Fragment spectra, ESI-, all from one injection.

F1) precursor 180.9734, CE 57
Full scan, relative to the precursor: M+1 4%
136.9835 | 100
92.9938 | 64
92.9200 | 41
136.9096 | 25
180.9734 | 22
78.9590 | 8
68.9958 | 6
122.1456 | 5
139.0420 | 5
Reads as inorganic or metal-containing ion. Estimated probability 0.80. It comes off at 660 s.

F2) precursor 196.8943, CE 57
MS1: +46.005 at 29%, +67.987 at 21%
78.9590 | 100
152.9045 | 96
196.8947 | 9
Reads as inorganic or metal-containing ion. This scan alone may not settle the call. Estimated probability 0.78. It comes off at 661 s.

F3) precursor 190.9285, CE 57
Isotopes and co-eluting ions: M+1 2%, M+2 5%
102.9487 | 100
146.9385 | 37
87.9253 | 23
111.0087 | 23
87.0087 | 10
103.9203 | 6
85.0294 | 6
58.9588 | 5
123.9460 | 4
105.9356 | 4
Reads as inorganic or metal-containing ion. Estimated probability 0.80. It comes off at 661 s.

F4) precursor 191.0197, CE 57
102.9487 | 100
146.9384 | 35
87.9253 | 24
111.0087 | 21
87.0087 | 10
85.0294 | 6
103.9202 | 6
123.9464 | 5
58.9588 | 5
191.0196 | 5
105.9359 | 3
Ion formula C6H7O7-; adduct and structure open. Much of the strong signal is not assigned to this ion. The spectrum may be mixed. It comes off at 661 s.

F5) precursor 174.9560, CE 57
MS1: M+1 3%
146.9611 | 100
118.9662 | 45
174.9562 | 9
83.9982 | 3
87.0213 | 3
Reads as inorganic or metal-containing ion. Estimated probability 0.65. It comes off at 662 s.

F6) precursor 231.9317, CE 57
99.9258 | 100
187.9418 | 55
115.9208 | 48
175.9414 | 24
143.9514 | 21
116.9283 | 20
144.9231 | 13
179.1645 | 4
Reads as inorganic or metal-containing ion. Estimated probability 0.80. It comes off at 662 s.

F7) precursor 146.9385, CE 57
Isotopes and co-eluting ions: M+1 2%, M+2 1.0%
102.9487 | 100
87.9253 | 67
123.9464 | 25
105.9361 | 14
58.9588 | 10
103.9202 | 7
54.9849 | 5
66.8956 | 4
Reads as inorganic or metal-containing ion. Estimated probability 0.80. It comes off at 663 s.

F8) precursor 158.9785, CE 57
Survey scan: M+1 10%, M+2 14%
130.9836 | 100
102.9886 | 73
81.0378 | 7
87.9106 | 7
Reads as magnesium adduct ion (MgC3H3O6-). This scan alone may not settle the call. Estimated probability 0.84. It comes off at 663 s.

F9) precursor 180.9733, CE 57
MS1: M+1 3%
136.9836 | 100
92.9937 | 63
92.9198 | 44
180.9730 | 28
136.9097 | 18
Reads as inorganic or metal-containing ion. Estimated probability 0.80. It comes off at 664 s.

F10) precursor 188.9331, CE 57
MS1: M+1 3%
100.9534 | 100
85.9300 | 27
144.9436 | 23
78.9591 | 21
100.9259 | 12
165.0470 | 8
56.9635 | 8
Reads as inorganic or metal-containing ion. Estimated probability 0.80. It comes off at 665 s.

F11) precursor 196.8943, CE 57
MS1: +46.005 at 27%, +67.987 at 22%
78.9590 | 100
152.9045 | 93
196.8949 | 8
Reads as inorganic or metal-containing ion. Estimated probability 0.65. It comes off at 665 s.

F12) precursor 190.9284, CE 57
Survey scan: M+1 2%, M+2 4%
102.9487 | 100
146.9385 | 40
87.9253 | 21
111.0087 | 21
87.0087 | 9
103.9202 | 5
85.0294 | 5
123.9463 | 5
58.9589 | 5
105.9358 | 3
Reads as inorganic or metal-containing ion. Estimated probability 0.80. It comes off at 666 s.

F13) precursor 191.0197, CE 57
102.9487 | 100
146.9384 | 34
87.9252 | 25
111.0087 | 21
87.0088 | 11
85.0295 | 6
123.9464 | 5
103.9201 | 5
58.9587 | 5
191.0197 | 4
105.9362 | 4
Ion formula C6H7O7-; adduct and structure open. Much of the strong signal is not assigned to this ion. The spectrum may be mixed. It comes off at 666 s.

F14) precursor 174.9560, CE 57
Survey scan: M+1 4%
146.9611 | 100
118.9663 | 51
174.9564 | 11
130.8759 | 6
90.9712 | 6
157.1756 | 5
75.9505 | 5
Reads as calcium adduct ion (CaC3H3O6-). Estimated probability 0.89. It comes off at 666 s.

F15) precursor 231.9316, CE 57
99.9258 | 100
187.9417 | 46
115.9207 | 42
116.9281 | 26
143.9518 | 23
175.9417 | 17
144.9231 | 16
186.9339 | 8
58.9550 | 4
Reads as inorganic or metal-containing ion. Estimated probability 0.80. It comes off at 667 s.

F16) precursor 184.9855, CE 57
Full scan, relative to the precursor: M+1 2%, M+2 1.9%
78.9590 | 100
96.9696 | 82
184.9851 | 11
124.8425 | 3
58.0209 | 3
[M-H]- of C3H7O7P; a weak lead is 2-phosphoglyceric acid, O=C(O)C(CO)OP(=O)(O)O or something close to it. Estimated probability 0.57. It comes off at 667 s.
Possible structures for C3H7O7P [M-H]- (probability): 2-phosphoglyceric acid, O=C(O)C(CO)OP(=O)(O)O (38%); 3-phosphoglyceric acid, O=C(O)C(O)COP(=O)(O)O (34%); other (28%)
Peaks: 78.9590 O3P-; 96.9696 H2O4P- (C3H4O3 lost); 184.9851 precursor

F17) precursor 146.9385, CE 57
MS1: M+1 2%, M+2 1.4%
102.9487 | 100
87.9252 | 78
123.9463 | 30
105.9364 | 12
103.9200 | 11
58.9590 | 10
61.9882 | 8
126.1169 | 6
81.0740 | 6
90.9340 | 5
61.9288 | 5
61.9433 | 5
Reads as inorganic or metal-containing ion. Estimated probability 0.80. It comes off at 667 s.

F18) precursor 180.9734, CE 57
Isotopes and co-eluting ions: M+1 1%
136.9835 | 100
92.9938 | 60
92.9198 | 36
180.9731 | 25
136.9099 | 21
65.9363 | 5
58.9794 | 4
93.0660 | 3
Reads as inorganic or metal-containing ion. Estimated probability 0.80. It comes off at 669 s.

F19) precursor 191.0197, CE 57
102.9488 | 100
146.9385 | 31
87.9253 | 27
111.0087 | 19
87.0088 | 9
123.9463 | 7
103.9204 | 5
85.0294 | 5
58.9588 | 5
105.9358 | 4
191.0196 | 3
Ion formula C6H7O7-; adduct and structure open. Much of the strong signal is not assigned to this ion. The spectrum may be mixed. It comes off at 670 s.

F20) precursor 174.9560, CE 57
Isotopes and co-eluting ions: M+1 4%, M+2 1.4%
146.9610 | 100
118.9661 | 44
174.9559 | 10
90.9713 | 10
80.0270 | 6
Reads as calcium adduct ion (CaC3H3O6-). Estimated probability 0.89. It comes off at 671 s.

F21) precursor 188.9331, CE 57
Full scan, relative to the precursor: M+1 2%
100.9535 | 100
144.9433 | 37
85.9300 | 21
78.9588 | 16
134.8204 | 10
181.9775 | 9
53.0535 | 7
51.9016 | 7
Reads as inorganic or metal-containing ion. Estimated probability 0.80. It comes off at 671 s.

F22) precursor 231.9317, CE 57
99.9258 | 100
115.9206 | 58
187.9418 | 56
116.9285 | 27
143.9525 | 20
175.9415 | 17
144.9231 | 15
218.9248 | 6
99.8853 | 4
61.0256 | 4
Reads as inorganic or metal-containing ion. Estimated probability 0.80. It comes off at 671 s.

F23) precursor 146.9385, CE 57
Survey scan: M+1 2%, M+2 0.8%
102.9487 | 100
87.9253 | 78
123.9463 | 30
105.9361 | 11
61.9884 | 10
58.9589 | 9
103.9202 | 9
Reads as inorganic or metal-containing ion. Estimated probability 0.80. It comes off at 671 s.

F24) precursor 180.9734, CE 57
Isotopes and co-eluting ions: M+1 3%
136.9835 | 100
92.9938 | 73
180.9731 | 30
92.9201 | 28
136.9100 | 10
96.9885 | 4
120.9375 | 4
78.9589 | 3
Reads as inorganic or metal-containing ion. Estimated probability 0.80. It comes off at 673 s.

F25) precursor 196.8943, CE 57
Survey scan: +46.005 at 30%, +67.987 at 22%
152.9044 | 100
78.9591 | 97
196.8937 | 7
Reads as inorganic or metal-containing ion. This scan alone may not settle the call. Estimated probability 0.78. It comes off at 674 s.

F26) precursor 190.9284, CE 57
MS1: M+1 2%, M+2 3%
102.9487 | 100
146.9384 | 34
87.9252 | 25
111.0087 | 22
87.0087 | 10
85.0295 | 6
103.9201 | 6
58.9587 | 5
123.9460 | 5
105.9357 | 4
Reads as inorganic or metal-containing ion. Estimated probability 0.80. It comes off at 674 s.

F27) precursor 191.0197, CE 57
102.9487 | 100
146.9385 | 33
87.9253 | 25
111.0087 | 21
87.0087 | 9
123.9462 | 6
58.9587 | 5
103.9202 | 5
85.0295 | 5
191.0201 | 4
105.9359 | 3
Ion formula C6H7O7-; adduct and structure open. Much of the strong signal is not assigned to this ion. The spectrum may be mixed. It comes off at 674 s.

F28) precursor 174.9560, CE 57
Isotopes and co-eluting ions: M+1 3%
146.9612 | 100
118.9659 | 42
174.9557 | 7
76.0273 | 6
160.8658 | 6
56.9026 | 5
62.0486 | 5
Reads as inorganic or metal-containing ion. Estimated probability 0.65. It comes off at 675 s.

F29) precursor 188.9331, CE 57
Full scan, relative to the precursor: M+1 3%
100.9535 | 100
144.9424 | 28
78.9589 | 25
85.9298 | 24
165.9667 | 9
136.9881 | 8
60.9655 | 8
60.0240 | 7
Reads as inorganic or metal-containing ion. Estimated probability 0.80. It comes off at 675 s.

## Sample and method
Organism or sample type: Homo sapiens
MS platform: Thermo Q Exactive HF hybrid Orbitrap
Sample: material: A549 cells; treatment: mock infection (DMEM only); strain: A549; time: 4 days; genotype: Human
Study: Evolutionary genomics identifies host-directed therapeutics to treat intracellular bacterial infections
